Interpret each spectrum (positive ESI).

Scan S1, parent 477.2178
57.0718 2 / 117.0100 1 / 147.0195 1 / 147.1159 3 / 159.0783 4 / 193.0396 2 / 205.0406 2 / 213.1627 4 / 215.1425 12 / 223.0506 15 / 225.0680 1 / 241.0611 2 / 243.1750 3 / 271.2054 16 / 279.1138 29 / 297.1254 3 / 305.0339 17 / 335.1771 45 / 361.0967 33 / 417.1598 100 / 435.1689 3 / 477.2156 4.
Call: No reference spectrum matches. Candidate ion formulas, none certain: C31H29N2O3+ (90% of fragment height). RT = 279 s

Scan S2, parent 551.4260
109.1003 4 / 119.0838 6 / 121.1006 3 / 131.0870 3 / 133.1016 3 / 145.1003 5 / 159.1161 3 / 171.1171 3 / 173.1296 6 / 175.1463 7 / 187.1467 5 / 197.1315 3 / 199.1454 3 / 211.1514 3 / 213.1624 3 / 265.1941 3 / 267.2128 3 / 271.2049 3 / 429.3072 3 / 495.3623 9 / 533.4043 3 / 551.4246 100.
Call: Best ion formula, uncertain: C40H55O+. Likely class: Prenol lipids. Confidence 0.84. RT = 280 s.
Candidates for C40H56O2 [M+H-H2O]+, with the chance of each: Lutein, CC(C=CC=C(C)C=CC1=C(C)CC(O)CC1(C)C)=CC=CC=C(C)C=CC=C(C)C=CC1C(C)=CC(O)CC1(C)C: 28%; something else: 72%
Peaks: 109.1003: C8H13+; 121.1006: C9H13+; 133.1016: C10H13+; 145.1003: C11H13+; 159.1161: C12H15+; 171.1171: C13H15+; 187.1467: C14H19+; 197.1315: C15H17+; 213.1624: C16H21+; 265.1941: C20H25+; 271.2049: C19H27O+; 495.3623: C36H47O+ (C4H8 lost); 551.4246: C40H55O+ precursor

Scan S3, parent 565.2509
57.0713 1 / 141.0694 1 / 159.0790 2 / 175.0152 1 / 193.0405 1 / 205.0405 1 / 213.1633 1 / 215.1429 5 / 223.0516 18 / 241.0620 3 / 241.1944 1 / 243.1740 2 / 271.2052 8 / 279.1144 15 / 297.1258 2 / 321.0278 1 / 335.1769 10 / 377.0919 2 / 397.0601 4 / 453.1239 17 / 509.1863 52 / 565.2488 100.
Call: Best ion formula, uncertain: C29H43O7P2+. Confidence 0.58. RT = 281 s.
Peaks: 215.1429: C15H19O+; 223.0516: C11H12O3P+; 241.0620: C11H14O4P+; 271.2052: C19H27O+; 279.1144: C15H20O3P+; 397.0601: C17H19O7P2+; 453.1239: C21H27O7P2+; 509.1863: C25H35O7P2+ (C4H8 lost); 565.2488: C29H43O7P2+ precursor

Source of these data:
This injection: run type: pooled QC
Project: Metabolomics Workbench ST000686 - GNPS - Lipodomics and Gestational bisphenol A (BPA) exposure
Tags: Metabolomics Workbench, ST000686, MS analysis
